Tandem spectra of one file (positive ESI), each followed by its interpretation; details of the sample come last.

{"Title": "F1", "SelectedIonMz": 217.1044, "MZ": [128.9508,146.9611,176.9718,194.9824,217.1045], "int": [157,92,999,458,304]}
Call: Reads as inorganic or metal-containing ion. Confidence 0.80. Eluted at 1.2 min.

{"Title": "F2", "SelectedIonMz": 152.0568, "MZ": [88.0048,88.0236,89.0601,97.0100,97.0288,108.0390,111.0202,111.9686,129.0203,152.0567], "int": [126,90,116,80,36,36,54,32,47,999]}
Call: Tentative composition C5H6N5O+. Eluted at 1.2 min.

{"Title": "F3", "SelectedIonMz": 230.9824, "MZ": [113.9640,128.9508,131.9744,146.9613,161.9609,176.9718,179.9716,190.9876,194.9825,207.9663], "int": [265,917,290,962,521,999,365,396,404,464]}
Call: Reads as inorganic or metal-containing ion. Confidence 0.65. Eluted at 1.2 min.

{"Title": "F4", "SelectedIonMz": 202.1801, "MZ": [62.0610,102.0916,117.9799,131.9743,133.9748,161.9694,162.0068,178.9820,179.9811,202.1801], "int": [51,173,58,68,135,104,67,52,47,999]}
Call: Ion C11H24NO2+, likely [M+H]+ of C11H23NO2; structure open. Eluted at 1.2 min.

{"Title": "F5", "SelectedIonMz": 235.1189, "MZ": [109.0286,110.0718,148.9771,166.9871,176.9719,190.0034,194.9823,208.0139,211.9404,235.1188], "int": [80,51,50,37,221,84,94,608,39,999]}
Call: The ion is C11H15N4O2+. Eluted at 1.2 min.

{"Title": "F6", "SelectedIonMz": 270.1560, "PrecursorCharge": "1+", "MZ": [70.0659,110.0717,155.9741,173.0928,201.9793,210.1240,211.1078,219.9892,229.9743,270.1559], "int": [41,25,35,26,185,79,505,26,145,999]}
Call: By mass alone: 70.0659 C4H8N+. Eluted at 1.2 min.

{"Title": "F7", "SelectedIonMz": 348.0704, "PrecursorCharge": "1+", "MZ": [97.0287,136.0617,348.0703], "int": [40,999,103], "label": ["","C5H6N5+ protonated adenine","precursor"]}
Call: [M+H]+ of C10H14N5O7P, probably adenosine 5'-monophosphate, Nc1ncnc2c1ncn2C1OC(COP(=O)(O)O)C(O)C1O. Class: Purine nucleotides. Confidence 0.81. Eluted at 1.3 min.
Possible structures for C10H14N5O7P [M+H]+ (probability): adenosine 5'-monophosphate, Nc1ncnc2c1ncn2C1OC(COP(=O)(O)O)C(O)C1O: 81% | 3'-AMP, Nc1ncnc2c1ncn2C1OC(CO)C(OP(=O)(O)O)C1O: 3% | not listed: 16%

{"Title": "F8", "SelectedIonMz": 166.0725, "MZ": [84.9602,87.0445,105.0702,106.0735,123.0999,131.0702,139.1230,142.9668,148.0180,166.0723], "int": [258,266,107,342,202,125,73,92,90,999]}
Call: Tentative composition C6H8N5O+. This spectrum alone may not be enough to confirm it. Eluted at 1.3 min.

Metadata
The study covers: Maribacter ulvicola strain DSM 15366, Algoriphagus sp. PR1, Zobellia uliginosa, Labrenzia sp. 011
Study design: Marine bacteria were cultured in marine broth and extracted by solid-phase extraction with stepwise methanol elution (20, 50, 100%). The data are for metabolite profiling of the extracts, with no defined comparison.
Sample metadata: extract: SPE with methanol steps (20, 50, 100%); medium: marine broth
Title: SPE extracts of four marine bacteria cultured in marine broth
